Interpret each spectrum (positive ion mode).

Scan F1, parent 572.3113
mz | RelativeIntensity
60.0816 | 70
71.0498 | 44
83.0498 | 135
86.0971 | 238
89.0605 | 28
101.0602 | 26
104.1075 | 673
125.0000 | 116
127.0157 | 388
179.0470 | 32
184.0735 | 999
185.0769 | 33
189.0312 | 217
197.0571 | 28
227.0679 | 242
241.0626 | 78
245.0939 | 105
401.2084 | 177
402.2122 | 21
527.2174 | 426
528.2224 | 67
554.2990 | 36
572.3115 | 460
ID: Fragments with one fitting formula: 104.1075 C5H14NO+, 86.0971 C5H12N+, 83.0498 C5H7O+, 60.0816 C3H10N+. Retention 52 s.

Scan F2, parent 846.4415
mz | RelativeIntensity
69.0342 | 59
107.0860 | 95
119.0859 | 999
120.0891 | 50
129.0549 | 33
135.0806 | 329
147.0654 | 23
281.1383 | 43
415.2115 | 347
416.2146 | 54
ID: Fragments with one fitting formula: 119.0859 C9H11+, 107.0860 C8H11+, 69.0342 C4H5O+. Retention 51 s.

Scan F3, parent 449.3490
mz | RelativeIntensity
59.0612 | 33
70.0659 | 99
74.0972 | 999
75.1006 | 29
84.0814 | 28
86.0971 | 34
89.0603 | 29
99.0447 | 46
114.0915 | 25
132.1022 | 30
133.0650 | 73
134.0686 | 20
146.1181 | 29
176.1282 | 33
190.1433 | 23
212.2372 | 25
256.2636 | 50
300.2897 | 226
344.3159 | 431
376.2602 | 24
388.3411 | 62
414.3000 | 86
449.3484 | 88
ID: Fragments with one fitting formula: 74.0972 C4H12N+, 70.0659 C4H8N+. Formula candidates: C25H45N4O3+ 0.20. Retention 52 s.

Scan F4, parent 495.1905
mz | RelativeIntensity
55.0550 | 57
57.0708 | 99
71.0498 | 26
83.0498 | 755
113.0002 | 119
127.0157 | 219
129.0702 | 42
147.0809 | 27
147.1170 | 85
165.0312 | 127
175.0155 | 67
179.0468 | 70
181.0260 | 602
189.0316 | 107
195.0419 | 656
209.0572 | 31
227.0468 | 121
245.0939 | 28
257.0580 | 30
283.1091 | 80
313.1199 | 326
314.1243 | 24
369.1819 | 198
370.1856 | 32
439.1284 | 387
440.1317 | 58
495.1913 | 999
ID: Precursor loses C4H8 to 439.1284. Fragments with one fitting formula: 147.1170 C11H15+, 129.0702 C10H9+, 83.0498 C5H7O+, 57.0708 C4H9+, 55.0550 C4H7+. Formula candidates: C21H37O9P2+ 0.27. Retention 53 s.

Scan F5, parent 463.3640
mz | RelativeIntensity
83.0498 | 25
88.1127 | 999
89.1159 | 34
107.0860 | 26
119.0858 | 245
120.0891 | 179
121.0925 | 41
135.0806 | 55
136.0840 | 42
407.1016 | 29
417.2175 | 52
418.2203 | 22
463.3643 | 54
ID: Fragments with one fitting formula: 119.0858 C9H11+, 88.1127 C5H14N+. Formula candidates: C26H47N4O3+ 0.34. Retention 51 s.

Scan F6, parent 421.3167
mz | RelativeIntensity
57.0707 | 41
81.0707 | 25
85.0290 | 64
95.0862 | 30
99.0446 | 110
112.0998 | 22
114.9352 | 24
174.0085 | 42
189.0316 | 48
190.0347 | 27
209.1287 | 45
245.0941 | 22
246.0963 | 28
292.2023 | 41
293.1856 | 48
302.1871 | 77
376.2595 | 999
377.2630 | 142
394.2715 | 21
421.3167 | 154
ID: Precursor loses C2H7N to 376.2595. Fragments with one fitting formula: 85.0290 C4H5O2+. Formula candidates: C23H41N4O3+ 0.21. Retention 53 s.

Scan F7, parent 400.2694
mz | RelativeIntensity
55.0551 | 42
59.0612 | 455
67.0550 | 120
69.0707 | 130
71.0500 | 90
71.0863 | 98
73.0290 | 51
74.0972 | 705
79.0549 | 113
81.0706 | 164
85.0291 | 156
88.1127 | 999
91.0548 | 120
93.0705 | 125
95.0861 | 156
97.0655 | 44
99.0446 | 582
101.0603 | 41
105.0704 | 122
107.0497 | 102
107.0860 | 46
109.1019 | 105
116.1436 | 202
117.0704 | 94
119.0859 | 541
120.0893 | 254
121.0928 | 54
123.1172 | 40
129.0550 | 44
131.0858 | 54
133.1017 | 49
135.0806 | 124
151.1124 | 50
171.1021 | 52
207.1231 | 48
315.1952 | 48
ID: Fragments with one fitting formula: 131.0858 C10H11+, 119.0859 C9H11+, 117.0704 C9H9+, 116.1436 C7H18N+, 109.1019 C8H13+, 105.0704 C8H9+, 95.0861 C7H11+, 93.0705 C7H9+, 91.0548 C7H7+, 88.1127 C5H14N+, 85.0291 C4H5O2+, 81.0706 C6H9+, 79.0549 C6H7+, 74.0972 C4H12N+, 73.0290 C3H5O2+, 71.0863 C5H11+, 71.0500 C4H7O+, 69.0707 C5H9+, 67.0550 C5H7+, 59.0612 C2H7N2+. Retention 51 s.

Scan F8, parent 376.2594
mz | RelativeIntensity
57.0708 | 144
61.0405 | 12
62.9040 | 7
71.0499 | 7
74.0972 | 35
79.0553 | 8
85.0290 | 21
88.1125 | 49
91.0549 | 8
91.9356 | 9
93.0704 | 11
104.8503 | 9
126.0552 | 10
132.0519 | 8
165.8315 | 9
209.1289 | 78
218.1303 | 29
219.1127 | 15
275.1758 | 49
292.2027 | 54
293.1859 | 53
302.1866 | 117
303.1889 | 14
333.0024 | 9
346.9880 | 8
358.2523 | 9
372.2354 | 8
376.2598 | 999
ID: Likely CC(C)(C)C(=O)Nc1cc(NC(=O)C(C)(C)C)cc(NC(=O)C(C)(C)C)c1 (C21H33N3O3, [M+H]+). Class: Benzene and substituted derivatives. Retention 52 s.
Chance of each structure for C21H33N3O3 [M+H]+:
- CC(C)(C)C(=O)Nc1cc(NC(=O)C(C)(C)C)cc(NC(=O)C(C)(C)C)c1 (0.72)
- other (0.28)
Peaks:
- 57.0708 C4H9+
- 71.0499 C4H7O+
- 74.0972 C4H12N+
- 79.0553 C6H7+
- 85.0290 C4H5O2+
- 88.1125 C5H14N+
- 91.0549 C7H7+
- 93.0704 C7H9+
- 126.0552 C6H8NO2+
- 209.1289 C11H17N2O2+
- 218.1303 C12H16N3O+
- 219.1127 C12H15N2O2+
- 275.1758 C16H23N2O2+
- 292.2027 C16H26N3O2+ (C5H8O lost)
- 293.1859 C16H25N2O3+ (C5H9N lost)
- 302.1866 C17H24N3O2+ (C4H10O lost)
- 358.2523 C21H32N3O2+ (H2O lost)
- 376.2598 C21H34N3O3+ (precursor)

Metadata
Organism or sample type: Homo sapiens
Material: plasma
Extract: chloroform/methanol (2:1)
Dataset: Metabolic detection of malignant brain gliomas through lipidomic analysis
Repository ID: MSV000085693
